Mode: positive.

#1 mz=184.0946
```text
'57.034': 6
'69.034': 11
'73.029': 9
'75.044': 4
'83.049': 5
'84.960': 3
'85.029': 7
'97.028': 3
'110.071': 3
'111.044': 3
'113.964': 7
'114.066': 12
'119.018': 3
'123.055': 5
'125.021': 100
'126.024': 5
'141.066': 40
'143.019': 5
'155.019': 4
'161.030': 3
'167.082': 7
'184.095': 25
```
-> [M+Na]+ of C7H15NO3, probably Carnitine, C[N+](C)(C)CC(O)CC(=O)O. A better scan would help confirm this. tR 0.3 min.
Structure candidates for C7H16NO3 [M+Na]+, most likely first: 0.72 Carnitine, C[N+](C)(C)CC(O)CC(=O)O; 0.28 not listed
Peaks: 57.034: C3H5O+; 69.034: C4H5O+; 73.029: C3H5O2+; 83.049: C5H7O+; 85.029: C4H5O2+ acylcarnitine marker; 125.021: C4H6NaO3+; 184.095: C7H15NNaO3+ precursor

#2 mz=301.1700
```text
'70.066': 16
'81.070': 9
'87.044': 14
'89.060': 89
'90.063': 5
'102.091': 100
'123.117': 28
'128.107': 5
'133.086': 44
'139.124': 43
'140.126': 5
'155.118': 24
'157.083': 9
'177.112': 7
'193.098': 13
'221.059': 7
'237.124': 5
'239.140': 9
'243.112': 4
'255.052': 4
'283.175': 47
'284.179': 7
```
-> Low-mass fragments fit 139.124 C8H15N2+, 123.117 C9H15+, 89.060 C4H9O2+, 87.044 C4H7O2+, 81.070 C6H9+, 70.066 C4H8N+. tR 0.7 min.

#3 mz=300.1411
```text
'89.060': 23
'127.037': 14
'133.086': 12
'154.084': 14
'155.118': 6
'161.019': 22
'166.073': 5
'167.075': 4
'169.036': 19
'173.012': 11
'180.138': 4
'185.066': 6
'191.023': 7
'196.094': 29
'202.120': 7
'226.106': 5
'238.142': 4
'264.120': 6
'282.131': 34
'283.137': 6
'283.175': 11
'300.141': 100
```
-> Best ion formula, uncertain: C12H23NNaO6+. This ion alone may not settle the call. tR 0.5 min.
Peaks: 89.060: C4H9O2+; 127.037: C4H8NaO3+; 133.086: C6H13O3+; 154.084: C6H13NNaO2+; 180.138: C11H18NO+; 196.094: C8H15NNaO3+; 238.142: C11H21NNaO3+; 282.131: C12H21NNaO5+; 300.141: C12H23NNaO6+ precursor

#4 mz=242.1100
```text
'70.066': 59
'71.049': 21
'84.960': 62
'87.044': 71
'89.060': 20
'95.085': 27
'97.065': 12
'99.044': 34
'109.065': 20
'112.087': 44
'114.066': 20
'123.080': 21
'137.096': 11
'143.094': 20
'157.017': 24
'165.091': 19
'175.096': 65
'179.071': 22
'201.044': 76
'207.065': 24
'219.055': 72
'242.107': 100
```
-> Low-mass fragments fit 89.060 C4H9O2+, 87.044 C4H7O2+, 70.066 C4H8N+. tR 0.8 min.

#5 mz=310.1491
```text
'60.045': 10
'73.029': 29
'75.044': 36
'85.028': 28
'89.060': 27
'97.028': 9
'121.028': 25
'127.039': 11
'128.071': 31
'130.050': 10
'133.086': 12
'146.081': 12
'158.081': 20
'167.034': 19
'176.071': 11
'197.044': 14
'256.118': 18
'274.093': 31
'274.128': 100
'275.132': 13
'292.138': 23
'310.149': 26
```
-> Best ion formula, uncertain: C12H24NO8+. A better scan would help confirm this. tR 0.4 min.
Peaks: 60.045: C2H6NO+; 73.029: C3H5O2+; 75.044: C3H7O2+; 85.028: C4H5O2+; 89.060: C4H9O2+; 97.028: C5H5O2+; 121.028: C7H5O2+; 127.039: C6H7O3+; 128.071: C6H10NO2+; 130.050: C5H8NO3+; 133.086: C6H13O3+; 146.081: C6H12NO3+; 158.081: C7H12NO3+; 167.034: C8H7O4+; 176.071: C10H10NO2+; 197.044: C9H9O5+; 256.118: C12H18NO5+; 274.128: C12H20NO6+; 292.138: C12H22NO7+; 310.149: C12H24NO8+ precursor

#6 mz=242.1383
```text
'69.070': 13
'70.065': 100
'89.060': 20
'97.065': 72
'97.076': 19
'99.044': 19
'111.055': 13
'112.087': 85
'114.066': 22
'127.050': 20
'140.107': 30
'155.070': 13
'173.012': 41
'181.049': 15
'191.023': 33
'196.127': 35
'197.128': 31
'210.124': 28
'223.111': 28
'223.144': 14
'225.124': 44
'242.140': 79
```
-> Likely formula C12H19NO4 ([M+H]+, ion C12H20NO4+). tR 0.5 min.

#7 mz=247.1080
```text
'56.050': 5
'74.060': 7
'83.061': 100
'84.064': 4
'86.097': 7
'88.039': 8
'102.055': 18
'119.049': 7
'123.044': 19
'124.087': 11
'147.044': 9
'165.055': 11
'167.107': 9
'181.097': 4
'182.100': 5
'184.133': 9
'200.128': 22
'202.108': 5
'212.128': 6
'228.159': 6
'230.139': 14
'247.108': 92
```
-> Likely formula C13H14N2O3 ([M+H]+, ion C13H15N2O3+). tR 0.6 min.
Peaks: 56.050: C3H6N+; 74.060: C3H8NO+; 83.061: C4H7N2+; 88.039: C3H6NO2+; 102.055: C4H8NO2+; 119.049: C8H7O+; 123.044: C7H7O2+; 147.044: C9H7O2+; 165.055: C9H9O3+; 181.097: C9H13N2O2+; 247.108: C13H15N2O3+ precursor

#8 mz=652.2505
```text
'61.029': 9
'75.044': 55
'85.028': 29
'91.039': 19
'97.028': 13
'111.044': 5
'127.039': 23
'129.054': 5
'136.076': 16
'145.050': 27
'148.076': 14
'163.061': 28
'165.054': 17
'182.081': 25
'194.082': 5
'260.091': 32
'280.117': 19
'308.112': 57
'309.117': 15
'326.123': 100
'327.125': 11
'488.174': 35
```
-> Low-mass fragments fit 91.039 C3H7O3+, 85.028 C4H5O2+, 75.044 C3H7O2+, 61.029 C2H5O2+. tR 0.4 min.

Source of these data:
Species: Homo sapiens
Acquired on: Q Exactive
Run details: material: feces; method: C18 reverse phase, positive ESI, Q Exactive; time: day 5; extract: ethanol-water (9:1)
